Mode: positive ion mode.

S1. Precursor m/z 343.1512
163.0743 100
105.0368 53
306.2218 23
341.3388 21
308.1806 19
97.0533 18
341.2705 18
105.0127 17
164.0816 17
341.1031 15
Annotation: [M+H]+ of C20H22O5; best candidate, uncertain: Di(propylene glycol) dibenzoate, CC(COCC(C)OC(=O)c1ccccc1)OC(=O)c1ccccc1. Some main peaks are unassigned, so the spectrum may be mixed. Elutes at 9.1 min.

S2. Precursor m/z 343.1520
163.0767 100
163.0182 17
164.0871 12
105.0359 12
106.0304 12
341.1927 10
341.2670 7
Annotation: Likely Di(propylene glycol) dibenzoate, CC(COCC(C)OC(=O)c1ccccc1)OC(=O)c1ccccc1 (C20H22O5, [M+H]+). Confidence 0.82. Elutes at 9.2 min.
Structure candidates for C20H22O5 [M+H]+, most likely first: Di(propylene glycol) dibenzoate, CC(COCC(C)OC(=O)c1ccccc1)OC(=O)c1ccccc1: 82%; none of these: 18%

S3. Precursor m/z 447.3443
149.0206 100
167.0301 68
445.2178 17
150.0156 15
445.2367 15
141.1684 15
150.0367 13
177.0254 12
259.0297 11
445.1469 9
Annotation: Ion formula probably C28H47O4+. Some main peaks are unassigned, so the spectrum may be mixed. Elutes at 9.2 min.

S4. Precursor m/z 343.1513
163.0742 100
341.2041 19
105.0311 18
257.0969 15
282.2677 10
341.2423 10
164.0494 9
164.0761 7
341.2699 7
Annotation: Likely Di(propylene glycol) dibenzoate, CC(COCC(C)OC(=O)c1ccccc1)OC(=O)c1ccccc1 (C20H22O5, [M+H]+). A better scan would help confirm this. Confidence 0.78. Elutes at 9.2 min.
Structure candidates for C20H22O5 [M+H]+, most likely first: Di(propylene glycol) dibenzoate, CC(COCC(C)OC(=O)c1ccccc1)OC(=O)c1ccccc1: 78%; none of these: 22%

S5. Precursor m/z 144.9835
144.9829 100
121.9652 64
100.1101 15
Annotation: Ion formula C5H2N2NaS+; adduct and structure open. A better scan would help confirm this. Elutes at 9.4 min.

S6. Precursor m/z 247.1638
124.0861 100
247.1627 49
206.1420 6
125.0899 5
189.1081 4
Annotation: Ion formula probably C12H19N6+. A better scan would help confirm this. Confidence 0.84. Elutes at 10.0 min.

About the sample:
Source given for the study: environmental samples
MS platform: maXis
This injection: setting: semi-arid steppe facility; material: soil swab near human cadaver; treatment: cadaver decomposition; method: reverse phase C18, positive ESI, maXis II
Study: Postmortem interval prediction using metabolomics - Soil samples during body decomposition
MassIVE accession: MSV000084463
